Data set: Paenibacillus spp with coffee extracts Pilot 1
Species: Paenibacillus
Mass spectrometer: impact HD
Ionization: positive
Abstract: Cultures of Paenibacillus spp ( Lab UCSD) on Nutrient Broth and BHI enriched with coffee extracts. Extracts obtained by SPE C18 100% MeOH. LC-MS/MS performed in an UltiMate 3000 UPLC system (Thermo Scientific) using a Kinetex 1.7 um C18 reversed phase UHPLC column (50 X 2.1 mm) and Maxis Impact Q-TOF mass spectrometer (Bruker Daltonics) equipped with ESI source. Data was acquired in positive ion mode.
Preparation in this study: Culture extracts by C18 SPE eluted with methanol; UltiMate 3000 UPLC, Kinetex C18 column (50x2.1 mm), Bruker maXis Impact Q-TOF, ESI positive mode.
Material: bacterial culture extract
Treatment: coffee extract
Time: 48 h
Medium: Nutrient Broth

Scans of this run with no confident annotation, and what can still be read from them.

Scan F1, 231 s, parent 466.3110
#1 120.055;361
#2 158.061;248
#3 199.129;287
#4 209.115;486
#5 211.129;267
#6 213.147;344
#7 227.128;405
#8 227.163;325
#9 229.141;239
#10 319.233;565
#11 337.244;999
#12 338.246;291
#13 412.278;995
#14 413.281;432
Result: Precursor loses 3 H2O to 412.278. Formula: undetermined. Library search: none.

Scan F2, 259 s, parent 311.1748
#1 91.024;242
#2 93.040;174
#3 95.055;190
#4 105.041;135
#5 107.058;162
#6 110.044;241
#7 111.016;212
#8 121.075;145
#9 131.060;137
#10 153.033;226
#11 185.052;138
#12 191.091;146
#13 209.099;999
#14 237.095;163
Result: By mass alone: 131.060 C8H7N2+. Formula: undetermined. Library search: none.

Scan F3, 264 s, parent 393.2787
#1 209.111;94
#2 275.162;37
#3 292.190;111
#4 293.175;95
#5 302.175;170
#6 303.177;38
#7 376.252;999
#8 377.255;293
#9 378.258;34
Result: Precursor loses NH3 to 376.252. Candidate ion formulas, none certain: C19H41N2O4S+ 0.44. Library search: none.

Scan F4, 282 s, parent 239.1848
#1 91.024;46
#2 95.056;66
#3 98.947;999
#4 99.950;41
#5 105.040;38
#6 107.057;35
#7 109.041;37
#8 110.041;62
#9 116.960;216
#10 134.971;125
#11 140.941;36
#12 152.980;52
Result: Reads as inorganic or metal-containing ion.

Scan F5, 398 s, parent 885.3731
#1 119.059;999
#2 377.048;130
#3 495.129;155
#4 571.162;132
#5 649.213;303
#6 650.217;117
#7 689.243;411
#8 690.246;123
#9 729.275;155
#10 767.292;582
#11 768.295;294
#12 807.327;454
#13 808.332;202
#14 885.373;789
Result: Tentative composition C42H61O20+. This ion alone may not settle the call.

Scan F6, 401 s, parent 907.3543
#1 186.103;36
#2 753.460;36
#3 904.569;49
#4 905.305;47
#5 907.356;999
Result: Tentative composition C42H60NaO20+. A better scan would help confirm this.

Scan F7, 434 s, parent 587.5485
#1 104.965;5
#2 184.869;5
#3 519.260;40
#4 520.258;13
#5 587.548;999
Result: Reads as inorganic or metal-containing ion. A better scan would help confirm this.

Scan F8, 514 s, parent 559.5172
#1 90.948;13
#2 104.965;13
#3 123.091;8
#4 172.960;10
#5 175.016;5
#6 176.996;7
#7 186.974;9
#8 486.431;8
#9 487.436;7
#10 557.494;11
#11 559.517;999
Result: Reads as inorganic or metal-containing ion. A better scan would help confirm this.

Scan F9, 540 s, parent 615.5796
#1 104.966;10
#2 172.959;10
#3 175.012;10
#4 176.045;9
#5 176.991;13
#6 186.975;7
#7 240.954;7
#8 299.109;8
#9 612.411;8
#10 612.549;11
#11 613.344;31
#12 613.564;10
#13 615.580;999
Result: Reads as inorganic or metal-containing ion. A better scan would help confirm this.

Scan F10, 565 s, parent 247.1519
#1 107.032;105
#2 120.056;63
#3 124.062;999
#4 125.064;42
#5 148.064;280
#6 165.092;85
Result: Formula: undetermined. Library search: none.

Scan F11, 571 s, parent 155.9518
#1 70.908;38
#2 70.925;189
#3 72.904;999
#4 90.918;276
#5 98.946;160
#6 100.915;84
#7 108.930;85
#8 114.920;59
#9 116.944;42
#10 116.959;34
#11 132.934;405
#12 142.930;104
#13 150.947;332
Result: Reads as inorganic or metal-containing ion.

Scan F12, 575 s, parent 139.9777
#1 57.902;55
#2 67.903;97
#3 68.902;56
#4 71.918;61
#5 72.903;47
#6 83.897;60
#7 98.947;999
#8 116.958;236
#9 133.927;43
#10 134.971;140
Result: Reads as inorganic or metal-containing ion.

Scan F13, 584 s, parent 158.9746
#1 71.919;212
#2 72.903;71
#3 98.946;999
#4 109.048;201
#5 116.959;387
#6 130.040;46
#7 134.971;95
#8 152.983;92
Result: Reads as inorganic or metal-containing ion.

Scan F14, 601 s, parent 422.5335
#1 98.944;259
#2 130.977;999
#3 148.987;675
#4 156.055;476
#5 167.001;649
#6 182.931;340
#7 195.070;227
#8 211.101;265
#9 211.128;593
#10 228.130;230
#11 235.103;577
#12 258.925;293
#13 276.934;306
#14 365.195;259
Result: Reads as inorganic or metal-containing ion. A better scan would help confirm this.
